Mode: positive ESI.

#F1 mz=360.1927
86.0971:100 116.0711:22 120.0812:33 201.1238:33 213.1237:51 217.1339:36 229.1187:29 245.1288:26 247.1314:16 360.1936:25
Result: Ion C19H26N3O4+, likely [M+H]+ of C19H25N3O4; structure open. Retention time: 3.7 min.
Structure candidates for C19H25N3O4 [M+H]+, most likely first: Phe-Pro-Pro, NC(Cc1ccccc1)C(=O)N1CCCC1C(=O)N1CCCC1C(=O)O: 26%; Pro-Phe-Pro, O=C(NC(Cc1ccccc1)C(=O)N1CCCC1C(=O)O)C1CCCN1: 7%; not listed: 67%

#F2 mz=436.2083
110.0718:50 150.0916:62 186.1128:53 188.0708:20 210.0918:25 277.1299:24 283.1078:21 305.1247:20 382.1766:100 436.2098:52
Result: Mass differences fit 3 H2O to 382.1766. Tentative composition C21H30N3O7+. Another ion of the same compound would help confirm this. Retention time: 3.3 min.

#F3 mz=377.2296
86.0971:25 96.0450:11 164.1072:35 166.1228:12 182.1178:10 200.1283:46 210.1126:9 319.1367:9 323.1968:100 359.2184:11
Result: Ion C17H33N2O7+, likely [M+H]+ of C17H32N2O7; structure open. Retention time: 3.2 min.

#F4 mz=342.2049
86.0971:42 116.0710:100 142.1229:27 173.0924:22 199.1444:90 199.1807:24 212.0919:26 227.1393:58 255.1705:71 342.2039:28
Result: Fragments with one fitting formula: 142.1229 C8H16NO+, 116.0710 C5H10NO2+, 86.0971 C5H12N+. Possible markers: 86.0971 (leucine or isoleucine immonium). Retention time: 3.5 min.

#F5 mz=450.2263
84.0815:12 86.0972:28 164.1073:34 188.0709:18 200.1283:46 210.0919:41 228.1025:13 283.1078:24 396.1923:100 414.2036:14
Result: Fragment formulas: 396.1923 C22H26N3O4+, 210.0919 C14H12NO+, 200.1283 C10H18NO3+. Ion C22H32N3O7+, likely [M+H]+ of C22H31N3O7; structure open. Retention time: 3.9 min.

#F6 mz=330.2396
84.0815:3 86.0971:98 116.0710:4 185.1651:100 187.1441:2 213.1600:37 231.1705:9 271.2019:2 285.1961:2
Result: [M+H]+ of C16H31N3O4; a weak lead is Ile-Val-Val, CCC(C)C(N)C(=O)NC(C(=O)NC(C(=O)O)C(C)C)C(C)C or something close to it. Class: Polypeptides. Retention time: 3.2 min.
Structure candidates for C16H31N3O4 [M+H]+, most likely first: Ile-Val-Val, CCC(C)C(N)C(=O)NC(C(=O)NC(C(=O)O)C(C)C)C(C)C: 22%; Leu-Val-Val, CC(C)CC(N)C(=O)NC(C(=O)NC(C(=O)O)C(C)C)C(C)C: 19%; Val-Leu-Val, CC(C)CC(NC(=O)C(N)C(C)C)C(=O)NC(C(=O)O)C(C)C: 3%; not listed: 56%

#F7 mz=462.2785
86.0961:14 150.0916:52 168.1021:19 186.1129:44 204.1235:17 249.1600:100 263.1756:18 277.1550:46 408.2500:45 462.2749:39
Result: Fragments with one fitting formula: 150.0916 C9H12NO+, 86.0961 C5H12N+. Retention time: 3.5 min.

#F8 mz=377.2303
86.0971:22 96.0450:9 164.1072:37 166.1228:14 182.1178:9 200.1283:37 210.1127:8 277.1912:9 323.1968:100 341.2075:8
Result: Ion C17H33N2O7+, likely [M+H]+ of C17H32N2O7; structure open. Retention time: 3.1 min.

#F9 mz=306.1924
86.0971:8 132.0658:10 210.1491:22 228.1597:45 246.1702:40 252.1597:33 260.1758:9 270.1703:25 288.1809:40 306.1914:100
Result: Tentative composition C14H28NO6+. Retention time: 3.2 min.

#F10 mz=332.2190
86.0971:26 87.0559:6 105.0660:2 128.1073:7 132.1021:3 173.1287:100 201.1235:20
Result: Assigned ions: 173.1287 C8H17N2O2+, 86.0971 C5H12N+. [M+H]+ of C15H29N3O5; a weak lead is Ser-Ile-Leu, CCC(C)C(NC(=O)C(N)CO)C(=O)NC(CC(C)C)C(=O)O or something close to it. Class: Carboxylic acids and derivatives. Retention time: 3.6 min.
Structure candidates for C15H29N3O5 [M+H]+, most likely first: Ser-Ile-Ile, CCC(C)C(NC(=O)C(NC(=O)C(N)CO)C(C)CC)C(=O)O: 16%; Ser-Ile-Leu, CCC(C)C(NC(=O)C(N)CO)C(=O)NC(CC(C)C)C(=O)O: 10%; Ser-Leu-Leu, CC(C)CC(NC(=O)C(CC(C)C)NC(=O)C(N)CO)C(=O)O: 4%; Ser-Leu-Ile, CCC(C)C(NC(=O)C(CC(C)C)NC(=O)C(N)CO)C(=O)O: 4%; not listed: 66%

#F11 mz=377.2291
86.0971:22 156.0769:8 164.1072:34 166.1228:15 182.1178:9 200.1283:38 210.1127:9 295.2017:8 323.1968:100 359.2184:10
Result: Mass differences fit 3 H2O to 323.1968. Main product ions: 323.1968 C17H27N2O4+, 200.1283 C10H18NO3+. Ion C17H33N2O7+, likely [M+H]+ of C17H32N2O7; structure open. Retention time: 3.3 min.

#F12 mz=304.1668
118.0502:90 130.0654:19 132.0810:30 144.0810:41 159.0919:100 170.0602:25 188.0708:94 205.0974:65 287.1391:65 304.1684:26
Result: Likely Val-trp, CC(C)C(N)C(=O)NC(Cc1c[nH]c2ccccc12)C(=O)O or a close isomer (C16H21N3O3, [M+H]+). Class: Carboxylic acids and derivatives. Retention time: 3.2 min.
Structure candidates for C16H21N3O3 [M+H]+, most likely first: Val-trp, CC(C)C(N)C(=O)NC(Cc1c[nH]c2ccccc12)C(=O)O: 25%; tryptophylvaline, CC(C)C(NC(=O)C(N)Cc1c[nH]c2ccccc12)C(=O)O: 9%; not listed: 66%

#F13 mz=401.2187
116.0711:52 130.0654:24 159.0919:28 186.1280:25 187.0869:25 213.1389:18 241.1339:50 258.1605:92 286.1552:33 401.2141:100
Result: Fragments with one fitting formula: 159.0919 C10H11N2+, 130.0654 C9H8N+, 116.0711 C5H10NO2+. Possible markers: 159.0919 (tryptophan immonium), 130.0654 (indole methylene). Candidate ion formulas, none certain: C21H29N4O4+ 0.81. The first would be C21H28N4O4 as [M+H]+. Retention time: 3.9 min.

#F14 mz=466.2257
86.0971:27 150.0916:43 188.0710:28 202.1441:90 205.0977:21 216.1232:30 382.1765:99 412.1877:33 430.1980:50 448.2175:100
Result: Fragments with one fitting formula: 150.0916 C9H12NO+, 86.0971 C5H12N+. Possible markers: 86.0971 (leucine or isoleucine immonium). Retention time: 3.2 min.

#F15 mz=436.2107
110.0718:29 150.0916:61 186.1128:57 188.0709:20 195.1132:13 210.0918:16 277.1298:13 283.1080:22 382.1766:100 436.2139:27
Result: Fragments with one fitting formula: 150.0916 C9H12NO+. Retention time: 3.4 min.

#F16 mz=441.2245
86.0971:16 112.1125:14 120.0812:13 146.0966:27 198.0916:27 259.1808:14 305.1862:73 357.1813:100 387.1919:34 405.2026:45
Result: Assigned ions: 405.2026 C21H29N2O6+, 387.1919 C21H27N2O5+, 357.1813 C20H25N2O4+, 305.1862 C17H25N2O3+. Ion C21H33N2O8+, likely [M+H]+ of C21H32N2O8; structure open. Class: Carboxylic acids and derivatives. Retention time: 3.5 min.

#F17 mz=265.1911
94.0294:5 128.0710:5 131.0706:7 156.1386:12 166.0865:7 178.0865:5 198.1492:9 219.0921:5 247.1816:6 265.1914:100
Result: Mass differences fit H2O to 247.1816. Tentative composition C15H25N2O2+. A better scan would help confirm this. Retention time: 4.0 min.

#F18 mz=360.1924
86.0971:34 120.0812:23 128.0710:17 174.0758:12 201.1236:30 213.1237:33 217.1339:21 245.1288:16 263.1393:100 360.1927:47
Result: Fragments: 263.1393 C14H19N2O3+, 217.1339 C13H17N2O+, 213.1237 C10H17N2O3+, 201.1236 C9H17N2O3+, 120.0812 C8H10N+, 86.0971 C5H12N+. Likely Pro-Pro-Phe, O=C(O)C(Cc1ccccc1)NC(=O)C1CCCN1C(=O)C1CCCN1 or a close isomer (C19H25N3O4, [M+H]+). Class: Polypeptides. Retention time: 3.8 min.
Structure candidates for C19H25N3O4 [M+H]+, most likely first: Pro-Pro-Phe, O=C(O)C(Cc1ccccc1)NC(=O)C1CCCN1C(=O)C1CCCN1: 75%; not listed: 25%

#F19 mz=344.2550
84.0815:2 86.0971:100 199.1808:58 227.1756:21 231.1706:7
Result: [M+H]+ of C17H33N3O4; a weak lead is Leu-Ile-Val, CCC(C)C(NC(=O)C(N)CC(C)C)C(=O)NC(C(=O)O)C(C)C or something close to it. Retention time: 3.6 min.
Structure candidates for C17H33N3O4 [M+H]+, most likely first: Ile-Ile-Val, CCC(C)C(N)C(=O)NC(C(=O)NC(C(=O)O)C(C)C)C(C)CC: 18%; Leu-Ile-Val, CCC(C)C(NC(=O)C(N)CC(C)C)C(=O)NC(C(=O)O)C(C)C: 7%; Ile-Leu-Val, CCC(C)C(N)C(=O)NC(CC(C)C)C(=O)NC(C(=O)O)C(C)C: 7%; Leu-Leu-Val, CC(C)CC(N)C(=O)NC(CC(C)C)C(=O)NC(C(=O)O)C(C)C: 5%; not listed: 63%

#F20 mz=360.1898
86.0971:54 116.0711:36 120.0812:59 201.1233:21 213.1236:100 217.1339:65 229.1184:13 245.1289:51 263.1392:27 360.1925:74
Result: Fragments with one fitting formula: 120.0812 C8H10N+, 116.0711 C5H10NO2+, 86.0971 C5H12N+. Possible markers: 120.0812 (phenylalanine immonium), 86.0971 (leucine or isoleucine immonium). Retention time: 3.8 min.

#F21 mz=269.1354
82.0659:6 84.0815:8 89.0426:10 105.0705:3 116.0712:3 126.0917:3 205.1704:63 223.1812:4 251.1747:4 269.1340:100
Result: Fragments with one fitting formula: 105.0705 C8H9+. Retention time: 3.4 min.

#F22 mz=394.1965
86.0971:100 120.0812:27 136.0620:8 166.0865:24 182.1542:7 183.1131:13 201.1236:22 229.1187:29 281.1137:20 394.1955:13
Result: Ion C19H28N3O6+, likely [M+H]+ of C19H27N3O6; structure open. Retention time: 3.9 min.
Structure candidates for C19H27N3O6 [M+H]+, most likely first: Ile-Asp-Phe, CCC(C)C(N)C(=O)NC(CC(=O)O)C(=O)NC(Cc1ccccc1)C(=O)O: 30%; Leu-Asp-Phe, CC(C)CC(N)C(=O)NC(CC(=O)O)C(=O)NC(Cc1ccccc1)C(=O)O: 12%; not listed: 58%

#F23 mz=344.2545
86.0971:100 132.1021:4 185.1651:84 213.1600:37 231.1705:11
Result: Peaks explained: 213.1600 C11H21N2O2+, 185.1651 C10H21N2O+, 86.0971 C5H12N+. [M+H]+ of C17H33N3O4; a weak lead is Val-Leu-Ile, CCC(C)C(NC(=O)C(CC(C)C)NC(=O)C(N)C(C)C)C(=O)O or something close to it. Class: Polypeptides. Retention time: 3.9 min.

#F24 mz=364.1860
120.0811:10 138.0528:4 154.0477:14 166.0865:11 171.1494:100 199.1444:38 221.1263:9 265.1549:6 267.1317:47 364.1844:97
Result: Ion C16H27N3NaO5+, likely [M+Na]+ of C16H27N3O5; structure open. Another ion of the same compound would help confirm this. Retention time: 3.8 min.

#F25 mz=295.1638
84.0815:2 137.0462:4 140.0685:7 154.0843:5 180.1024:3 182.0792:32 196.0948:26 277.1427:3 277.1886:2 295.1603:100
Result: Fragments with one fitting formula: 84.0815 C5H10N+. Retention time: 4.0 min.

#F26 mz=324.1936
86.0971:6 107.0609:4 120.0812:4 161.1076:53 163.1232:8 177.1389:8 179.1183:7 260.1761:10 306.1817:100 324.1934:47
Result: Tentative composition C16H26N3O4+. A better scan would help confirm this. Retention time: 3.2 min.

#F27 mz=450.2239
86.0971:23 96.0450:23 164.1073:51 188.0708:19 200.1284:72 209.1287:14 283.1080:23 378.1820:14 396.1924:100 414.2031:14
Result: Mass differences fit 2 H2O to 414.2031, 3 H2O to 396.1924. Ion C22H32N3O7+, likely [M+H]+ of C22H31N3O7; structure open. Retention time: 3.8 min.

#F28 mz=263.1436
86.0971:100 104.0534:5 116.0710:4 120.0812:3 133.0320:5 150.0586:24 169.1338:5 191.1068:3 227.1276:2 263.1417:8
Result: Main product ions: 150.0586 C5H12NO2S+, 86.0971 C5H12N+. Ion C11H23N2O3S+, likely [M+H]+ of C11H22N2O3S; structure open. Class: Carboxylic acids and derivatives. Retention time: 3.5 min.
Structure candidates for C11H22N2O3S [M+H]+, most likely first: Leu-met, CSCCC(NC(=O)C(N)CC(C)C)C(=O)O: 17%; H-Ile-Met-OH, CCC(C)C(N)C(=O)NC(CCSC)C(=O)O: 7%; not listed: 76%

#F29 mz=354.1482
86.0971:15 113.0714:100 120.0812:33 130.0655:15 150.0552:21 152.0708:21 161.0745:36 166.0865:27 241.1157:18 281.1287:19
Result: Likely Gly-Met-Phe, CSCCC(NC(=O)CN)C(=O)NC(Cc1ccccc1)C(=O)O or a close isomer (C16H23N3O4S, [M+H]+). Retention time: 3.8 min.
Structure candidates for C16H23N3O4S [M+H]+, most likely first: Gly-Met-Phe, CSCCC(NC(=O)CN)C(=O)NC(Cc1ccccc1)C(=O)O: 74%; Met-Gly-Phe, CSCCC(N)C(=O)NCC(=O)NC(Cc1ccccc1)C(=O)O: 5%; not listed: 21%

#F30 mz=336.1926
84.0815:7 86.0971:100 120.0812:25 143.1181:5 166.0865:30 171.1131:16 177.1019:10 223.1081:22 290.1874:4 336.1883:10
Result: [M+H]+ of C17H25N3O4; a weak lead is Ile-Gly-Phe, CCC(C)C(N)C(=O)NCC(=O)NC(Cc1ccccc1)C(=O)O or something close to it. Class: Polypeptides. Retention time: 3.9 min.
Structure candidates for C17H25N3O4 [M+H]+, most likely first: Ile-Gly-Phe, CCC(C)C(N)C(=O)NCC(=O)NC(Cc1ccccc1)C(=O)O: 60%; Leu-Gly-Phe, CC(C)CC(N)C(=O)NCC(=O)NC(Cc1ccccc1)C(=O)O: 15%; not listed: 25%

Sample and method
Species: Mus musculus
Instrument: Q Exactive
Preparation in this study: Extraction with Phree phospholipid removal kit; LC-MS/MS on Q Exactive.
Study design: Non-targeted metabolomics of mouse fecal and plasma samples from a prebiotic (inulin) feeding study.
Material: feces
Extract: Phree phospholipid removal kit
Treatment: inulin prebiotic
Project: Plasma and Fecal Samples
